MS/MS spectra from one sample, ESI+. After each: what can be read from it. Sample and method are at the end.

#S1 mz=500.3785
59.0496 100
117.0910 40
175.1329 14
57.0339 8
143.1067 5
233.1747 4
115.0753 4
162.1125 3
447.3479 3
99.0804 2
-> [M+NH4]+ of C24H50O9, probably PPG (8), CC(O)COC(C)COC(C)COC(C)COC(C)COC(C)COC(C)COC(C)CO. Likely class: Organooxygen compounds. (p = 0.72). Eluted at 270 s.
Annotated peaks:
  57.0339 C3H5O+
  59.0496 C3H7O+
  117.0910 C6H13O2+
  143.1067 C8H15O2+
  175.1329 C9H19O3+
Structure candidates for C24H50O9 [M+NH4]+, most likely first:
  PPG (8), CC(O)COC(C)COC(C)COC(C)COC(C)COC(C)COC(C)COC(C)CO (72%)
  CC(O)COC(C)COC(C)COC(C)COCC(C)OCC(C)OCC(C)OCC(C)O (6%)
  not listed (22%)

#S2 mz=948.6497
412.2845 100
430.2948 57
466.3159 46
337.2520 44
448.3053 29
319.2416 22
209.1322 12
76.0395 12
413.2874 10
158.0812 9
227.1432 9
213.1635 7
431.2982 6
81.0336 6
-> Likely glycocholic acid, CC(CCC(=O)NCC(=O)O)C1CCC2C3C(O)CC4CC(O)CCC4(C)C3CC(O)C12C or a close isomer (C26H43NO6, [2M+NH4]+). Likely class: Steroids and steroid derivatives. This ion alone may not settle the call. (p = 0.84). Eluted at 270 s.
Annotated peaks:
  76.0395 C2H6NO2+
  81.0336 C5H5O+
  158.0812 C7H12NO3+
  209.1322 C16H17+
  213.1635 C16H21+
  227.1432 C16H19O+
  319.2416 C24H31+
  337.2520 C24H33O+
  412.2845 C26H38NO3+
  430.2948 C26H40NO4+
  448.3053 C26H42NO5+
  466.3159 C26H44NO6+

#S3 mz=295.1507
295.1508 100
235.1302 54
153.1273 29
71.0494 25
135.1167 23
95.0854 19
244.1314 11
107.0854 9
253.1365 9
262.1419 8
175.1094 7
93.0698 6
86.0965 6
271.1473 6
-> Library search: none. Formula: undetermined. Losses from the precursor: C2H4O2 to 235.1302. Fragments with one fitting formula: 153.1273 C10H17O+, 135.1167 C10H15+, 107.0854 C8H11+, 95.0854 C7H11+, 93.0698 C7H9+, 86.0965 C5H12N+, 71.0494 C4H7O+. Eluted at 271 s.

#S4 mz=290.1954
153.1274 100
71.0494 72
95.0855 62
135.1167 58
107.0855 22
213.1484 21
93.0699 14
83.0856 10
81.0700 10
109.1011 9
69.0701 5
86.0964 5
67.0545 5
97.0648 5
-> Likely formula C14H24O5 ([M+NH4]+, ion C14H28NO5+). (p = 0.83). Eluted at 272 s.
Annotated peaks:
  67.0545 C5H7+
  69.0701 C5H9+
  71.0494 C4H7O+
  81.0700 C6H9+
  83.0856 C6H11+
  93.0699 C7H9+
  95.0855 C7H11+
  97.0648 C6H9O+
  107.0855 C8H11+
  109.1011 C8H13+
  135.1167 C10H15+
  153.1274 C10H17O+
  213.1484 C12H21O3+ (C2H7NO2 lost)

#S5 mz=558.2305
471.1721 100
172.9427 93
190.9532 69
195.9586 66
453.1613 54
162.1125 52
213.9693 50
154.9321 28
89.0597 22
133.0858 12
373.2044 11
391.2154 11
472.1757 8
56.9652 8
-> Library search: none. Formula: undetermined. Fragments with one fitting formula: 162.1125 C7H16NO3+, 89.0597 C4H9O2+. Eluted at 272 s.

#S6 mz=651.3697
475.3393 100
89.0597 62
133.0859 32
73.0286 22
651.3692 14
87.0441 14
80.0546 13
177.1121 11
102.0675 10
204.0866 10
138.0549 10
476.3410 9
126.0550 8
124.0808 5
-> Likely formula C33H56O11 ([M+Na]+, ion C33H56NaO11+). This ion alone may not settle the call. (p = 0.81). Eluted at 273 s.
Annotated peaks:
  73.0286 C3H5O2+
  87.0441 C4H7O2+
  89.0597 C4H9O2+
  177.1121 C8H17O4+
  475.3393 C27H48NaO5+
  651.3692 C33H56NaO11+ (precursor)

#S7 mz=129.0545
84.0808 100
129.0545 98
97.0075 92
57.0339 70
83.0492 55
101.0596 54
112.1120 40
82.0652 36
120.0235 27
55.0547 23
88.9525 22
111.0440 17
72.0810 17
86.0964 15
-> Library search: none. Formula: undetermined. Losses from the precursor: H2O to 111.0440, CO to 101.0596, CH2O2 to 83.0492, C2H2O3 to 55.0547. Fragments with one fitting formula: 111.0440 C6H7O2+, 101.0596 C5H9O2+, 83.0492 C5H7O+, 57.0339 C3H5O+, 55.0547 C4H7+. Eluted at 273 s.

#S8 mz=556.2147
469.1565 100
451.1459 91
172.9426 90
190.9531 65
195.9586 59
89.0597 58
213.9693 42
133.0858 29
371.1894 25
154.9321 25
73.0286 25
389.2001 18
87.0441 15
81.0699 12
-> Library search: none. Formula: undetermined. Fragments with one fitting formula: 89.0597 C4H9O2+, 87.0441 C4H7O2+, 81.0699 C6H9+, 73.0286 C3H5O2+. Eluted at 274 s.

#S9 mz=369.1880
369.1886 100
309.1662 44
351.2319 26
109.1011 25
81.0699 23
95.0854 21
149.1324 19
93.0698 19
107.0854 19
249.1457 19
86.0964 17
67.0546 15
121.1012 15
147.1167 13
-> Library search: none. Formula: undetermined. Losses from the precursor: C2H4O2 to 309.1662. Fragments with one fitting formula: 149.1324 C11H17+, 147.1167 C11H15+, 121.1012 C9H13+, 109.1011 C8H13+, 107.0854 C8H11+, 95.0854 C7H11+, 93.0698 C7H9+, 86.0964 C5H12N+, 81.0699 C6H9+, 67.0546 C5H7+. Eluted at 274 s.

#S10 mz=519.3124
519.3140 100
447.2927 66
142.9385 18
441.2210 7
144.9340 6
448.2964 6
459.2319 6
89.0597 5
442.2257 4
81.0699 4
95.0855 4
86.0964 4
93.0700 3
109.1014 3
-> Likely formula C24H48O10 ([M+Na]+, ion C24H48NaO10+). A better scan would help confirm this. (p = 0.86). Eluted at 275 s.
Annotated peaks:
  81.0699 C6H9+
  89.0597 C4H9O2+
  93.0700 C7H9+
  95.0855 C7H11+
  109.1014 C8H13+
  447.2927 C21H44NaO8+ (C3H4O2 lost)
  519.3140 C24H48NaO10+ (precursor)
Structure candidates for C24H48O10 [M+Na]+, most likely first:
  CCCCCCCOCCOCCOCCOCCOCCOCCOCCOCCC(=O)O (22%)
  CCCCCCCCCCCC(=O)OCC(O)COCC(O)COCC(O)COCC(O)CO (4%)
  CCCCCCC(OCC(O)CO)C(O)C(O)C(CCCCCCCC(=O)O)OCC(O)CO (3%)
  not listed (71%)

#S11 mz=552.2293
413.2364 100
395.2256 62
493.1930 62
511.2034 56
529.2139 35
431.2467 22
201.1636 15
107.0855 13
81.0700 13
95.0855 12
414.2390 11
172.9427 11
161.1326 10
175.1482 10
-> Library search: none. Ranked ion formulas (unconfirmed): C20H40N3NaO11P+ (score 0.17, explains 83%). Fragments with one fitting formula: 161.1326 C12H17+, 107.0855 C8H11+, 95.0855 C7H11+, 81.0700 C6H9+. Eluted at 275 s.

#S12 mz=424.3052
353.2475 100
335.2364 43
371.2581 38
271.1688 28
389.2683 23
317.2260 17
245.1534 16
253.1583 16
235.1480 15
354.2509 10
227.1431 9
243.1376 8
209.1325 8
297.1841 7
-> Tentatively 7-Ketodeoxycholic acid, CC(CCC(=O)O)C1CCC2C3C(=O)CC4CC(O)CCC4(C)C3CC(O)C12C (C24H38O5, [M+NH4]+). (p = 0.67). Eluted at 276 s.
Annotated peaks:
  209.1325 C16H17+
  227.1431 C16H19O+
  335.2364 C24H31O+ (H11NO4 lost)
  353.2475 C24H33O2+ (H9NO3 lost)
  371.2581 C24H35O3+ (2 H2O + NH3 lost)
  389.2683 C24H37O4+ (H2O + NH3 lost)
Structure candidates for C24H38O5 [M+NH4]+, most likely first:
  7-Ketodeoxycholic acid, CC(CCC(=O)O)C1CCC2C3C(=O)CC4CC(O)CCC4(C)C3CC(O)C12C (67%)
  not listed (33%)

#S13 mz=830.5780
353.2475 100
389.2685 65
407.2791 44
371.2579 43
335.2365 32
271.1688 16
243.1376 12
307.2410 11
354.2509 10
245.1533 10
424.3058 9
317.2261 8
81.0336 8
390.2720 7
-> Best ion formula, uncertain: C48H80NO10+. This ion alone may not settle the call. (p = 0.81). Eluted at 276 s.
Annotated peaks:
  81.0336 C5H5O+
  243.1376 C16H19O2+
  245.1533 C16H21O2+
  271.1688 C18H23O2+
  307.2410 C23H31+
  317.2261 C24H29+
  335.2365 C24H31O+
  353.2475 C24H33O2+
  371.2579 C24H35O3+
  389.2685 C24H37O4+
  407.2791 C24H39O5+
  424.3058 C24H42NO5+

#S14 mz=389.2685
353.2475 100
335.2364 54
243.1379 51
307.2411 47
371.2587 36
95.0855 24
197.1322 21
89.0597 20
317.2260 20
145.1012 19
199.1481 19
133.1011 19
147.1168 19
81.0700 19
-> [M+H-H2O]+ of C24H38O5, probably 3-alpha-7-beta-12-keto, CC(CCC(=O)O)C1CCC2C3C(O)CC4CC(O)CCC4(C)C3CC(=O)C12C. (p = 0.70). Eluted at 278 s.
Annotated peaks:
  81.0700 C6H9+
  95.0855 C7H11+
  145.1012 C11H13+
  147.1168 C11H15+
  197.1322 C15H17+
  199.1481 C15H19+
  243.1379 C16H19O2+
  307.2411 C23H31+ (CH6O4 lost)
  317.2260 C24H29+ (H8O4 lost)
  335.2364 C24H31O+ (3 H2O lost)
  353.2475 C24H33O2+ (2 H2O lost)
  371.2587 C24H35O3+ (H2O lost)
Structure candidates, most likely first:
  3-alpha-7-beta-12-keto, CC(CCC(=O)O)C1CCC2C3C(O)CC4CC(O)CCC4(C)C3CC(=O)C12C as [M+H-H2O]+ (70%)
  3alpha-Hydroxy-12-oxo-5beta-chol-8(14)-en-24-oic Acid, CC(CCC(=O)O)C1CCC2=C3CCC4CC(O)CCC4(C)C3CC(=O)C21C as [M+H]+ (9%)
  not listed (21%)

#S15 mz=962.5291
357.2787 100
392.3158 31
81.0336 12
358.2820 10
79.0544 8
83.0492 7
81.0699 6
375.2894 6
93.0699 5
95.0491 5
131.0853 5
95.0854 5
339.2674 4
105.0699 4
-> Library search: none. Formula: undetermined. Fragments with one fitting formula: 83.0492 C5H7O+, 81.0699 C6H9+, 81.0336 C5H5O+, 79.0544 C6H7+. Eluted at 279 s.

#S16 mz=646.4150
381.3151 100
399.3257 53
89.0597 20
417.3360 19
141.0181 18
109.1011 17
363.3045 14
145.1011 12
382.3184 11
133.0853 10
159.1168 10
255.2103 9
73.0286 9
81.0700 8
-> Likely formula C33H56O11 ([M+NH4]+, ion C33H60NO11+). Eluted at 279 s.

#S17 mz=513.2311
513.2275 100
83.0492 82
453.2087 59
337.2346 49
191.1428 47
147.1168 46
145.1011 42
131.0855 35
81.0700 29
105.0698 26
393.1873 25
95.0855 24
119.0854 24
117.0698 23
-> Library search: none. Formula: undetermined. Losses from the precursor: C2H4O2 to 453.2087. Fragments with one fitting formula: 147.1168 C11H15+, 145.1011 C11H13+, 131.0855 C10H11+, 119.0854 C9H11+, 117.0698 C9H9+, 105.0698 C8H9+, 95.0855 C7H11+, 83.0492 C5H7O+, 81.0700 C6H9+. Eluted at 279 s.

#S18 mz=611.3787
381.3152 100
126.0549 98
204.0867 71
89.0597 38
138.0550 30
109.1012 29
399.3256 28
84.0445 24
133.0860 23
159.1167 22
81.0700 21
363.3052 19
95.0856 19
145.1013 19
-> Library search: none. Formula: undetermined. Fragments with one fitting formula: 159.1167 C12H15+, 145.1013 C11H13+, 138.0550 C7H8NO2+, 126.0549 C6H8NO2+, 109.1012 C8H13+, 95.0856 C7H11+, 89.0597 C4H9O2+, 84.0445 C4H6NO+, 81.0700 C6H9+. Eluted at 280 s.

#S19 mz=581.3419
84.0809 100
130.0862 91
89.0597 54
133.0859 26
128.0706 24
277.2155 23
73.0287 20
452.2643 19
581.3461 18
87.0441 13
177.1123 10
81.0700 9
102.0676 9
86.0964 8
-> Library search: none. Ranked ion formulas (unconfirmed): C30H49N2O9+ (score 0.41, explains 97%). Fragments with one fitting formula: 130.0862 C6H12NO2+, 128.0706 C6H10NO2+, 89.0597 C4H9O2+, 87.0441 C4H7O2+, 86.0964 C5H12N+, 84.0809 C5H10N+, 81.0700 C6H9+, 73.0287 C3H5O2+. Eluted at 280 s.

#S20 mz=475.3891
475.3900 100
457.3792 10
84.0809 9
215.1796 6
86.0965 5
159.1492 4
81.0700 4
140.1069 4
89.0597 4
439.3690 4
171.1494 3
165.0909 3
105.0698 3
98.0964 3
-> Best ion formula, uncertain: C29H51N2O3+. (p = 0.80). Eluted at 281 s.
Annotated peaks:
  81.0700 C6H9+
  84.0809 C5H10N+
  86.0965 C5H12N+
  98.0964 C6H12N+
  105.0698 C8H9+
  140.1069 C8H14NO+
  159.1492 C8H19N2O+
  165.0909 C10H13O2+
  171.1494 C9H19N2O+
  215.1796 C16H23+
  439.3690 C29H47N2O+ (2 H2O lost)
  457.3792 C29H49N2O2+ (H2O lost)
  475.3900 C29H51N2O3+ (precursor)

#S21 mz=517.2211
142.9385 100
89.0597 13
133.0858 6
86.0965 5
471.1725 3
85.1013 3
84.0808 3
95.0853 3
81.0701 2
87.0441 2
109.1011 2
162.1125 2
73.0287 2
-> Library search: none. Formula: undetermined. Fragments with one fitting formula: 89.0597 C4H9O2+, 86.0965 C5H12N+. Eluted at 281 s.

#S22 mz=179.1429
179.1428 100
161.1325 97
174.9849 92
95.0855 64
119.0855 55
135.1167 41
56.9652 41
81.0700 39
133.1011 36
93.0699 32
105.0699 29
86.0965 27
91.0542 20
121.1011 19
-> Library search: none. Formula: undetermined. Losses from the precursor: H2O to 161.1325. Fragments with one fitting formula: 161.1325 C12H17+, 135.1167 C10H15+, 121.1011 C9H13+, 119.0855 C9H11+, 105.0699 C8H9+, 95.0855 C7H11+, 93.0699 C7H9+, 91.0542 C7H7+, 81.0700 C6H9+. Eluted at 282 s.

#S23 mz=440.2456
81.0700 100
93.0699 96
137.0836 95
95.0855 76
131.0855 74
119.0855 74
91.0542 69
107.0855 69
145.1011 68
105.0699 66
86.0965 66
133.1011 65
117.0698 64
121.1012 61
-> Tentatively LTE4, CCCCCC=CCC=CC=CC=CC(SCC(N)C(=O)O)C(O)CCCC(=O)O or a related isomer (C23H37NO5S, [M+H]+). (p = 0.58). Eluted at 282 s.
Annotated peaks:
  81.0700 C6H9+
  86.0965 C5H12N+
  91.0542 C7H7+
  93.0699 C7H9+
  95.0855 C7H11+
  105.0699 C8H9+
  107.0855 C8H11+
  117.0698 C9H9+
  119.0855 C9H11+
  121.1012 C9H13+
  131.0855 C10H11+
  137.0836 C8H11NO+•
  145.1011 C11H13+

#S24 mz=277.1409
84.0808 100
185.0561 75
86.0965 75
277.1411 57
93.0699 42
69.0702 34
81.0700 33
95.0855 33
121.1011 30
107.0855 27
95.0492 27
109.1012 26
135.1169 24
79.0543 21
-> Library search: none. Formula: undetermined. Fragments with one fitting formula: 135.1169 C10H15+, 121.1011 C9H13+, 109.1012 C8H13+, 107.0855 C8H11+, 95.0855 C7H11+, 95.0492 C6H7O+, 93.0699 C7H9+, 86.0965 C5H12N+, 84.0808 C5H10N+, 81.0700 C6H9+, 79.0543 C6H7+, 69.0702 C5H9+. Eluted at 282 s.

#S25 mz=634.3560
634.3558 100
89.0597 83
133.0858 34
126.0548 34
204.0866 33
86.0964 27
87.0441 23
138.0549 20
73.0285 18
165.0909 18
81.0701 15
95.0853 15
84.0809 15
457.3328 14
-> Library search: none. Ranked ion formulas (unconfirmed): C34H52NO10+ (score 0.09, explains 96%); C32H53NNaO10+ (score 0.09, explains 96%). Fragments with one fitting formula: 138.0549 C7H8NO2+, 126.0548 C6H8NO2+, 95.0853 C7H11+, 89.0597 C4H9O2+, 87.0441 C4H7O2+, 86.0964 C5H12N+, 84.0809 C5H10N+, 81.0701 C6H9+, 73.0285 C3H5O2+. Eluted at 283 s.

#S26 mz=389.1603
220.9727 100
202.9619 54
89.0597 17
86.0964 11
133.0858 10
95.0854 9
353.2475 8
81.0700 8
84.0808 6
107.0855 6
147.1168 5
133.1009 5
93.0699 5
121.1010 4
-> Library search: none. Formula: undetermined. Fragments with one fitting formula: 147.1168 C11H15+, 107.0855 C8H11+, 95.0854 C7H11+, 89.0597 C4H9O2+, 86.0964 C5H12N+, 84.0808 C5H10N+, 81.0700 C6H9+. Eluted at 284 s.

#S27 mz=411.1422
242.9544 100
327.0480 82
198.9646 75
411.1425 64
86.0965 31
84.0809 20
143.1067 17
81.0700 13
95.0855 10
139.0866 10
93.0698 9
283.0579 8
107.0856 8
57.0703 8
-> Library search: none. Ranked ion formulas (unconfirmed): C15H27N2O9S+ (score 0.53, explains 93%). If right, neutral C15H26N2O9S, [M+H]+. If C15H27N2O9S+: main product ions: 327.0480 C9H15N2O9S+, 242.9544 C3H3N2O9S+, 198.9646 C2H3N2O7S+, 143.1067 C8H15O2+, 139.0866 C7H11N2O+, 107.0856 C8H11+, 95.0855 C7H11+, 93.0698 C7H9+, 86.0965 C5H12N+, 84.0809 C5H10N+, 81.0700 C6H9+, 57.0703 C4H9+. Eluted at 284 s.

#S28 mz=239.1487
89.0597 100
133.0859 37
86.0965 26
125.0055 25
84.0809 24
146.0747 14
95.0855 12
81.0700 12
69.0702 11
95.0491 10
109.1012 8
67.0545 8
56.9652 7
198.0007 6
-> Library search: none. Formula: undetermined. Fragments with one fitting formula: 89.0597 C4H9O2+, 86.0965 C5H12N+, 84.0809 C5H10N+, 69.0702 C5H9+, 67.0545 C5H7+. Eluted at 285 s.

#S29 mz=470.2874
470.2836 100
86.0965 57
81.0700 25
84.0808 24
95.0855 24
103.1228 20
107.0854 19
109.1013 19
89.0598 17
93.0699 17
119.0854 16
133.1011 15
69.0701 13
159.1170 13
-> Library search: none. Formula: undetermined. Fragments with one fitting formula: 159.1170 C12H15+, 119.0854 C9H11+, 109.1013 C8H13+, 107.0854 C8H11+, 103.1228 C5H15N2+, 95.0855 C7H11+, 93.0699 C7H9+, 89.0598 C4H9O2+, 86.0965 C5H12N+, 84.0808 C5H10N+, 81.0700 C6H9+, 69.0701 C5H9+. Eluted at 285 s.

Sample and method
Sample origin: Homo sapiens
Mass spectrometer: Q Exactive
Study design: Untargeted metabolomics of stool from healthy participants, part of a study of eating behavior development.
Method: C18 RP-UHPLC, Q Exactive, positive mode
Extract: ethanol-water (9:1)
Clinical group: healthy
Material: stool
Study: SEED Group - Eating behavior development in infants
Keywords: Metabolomics
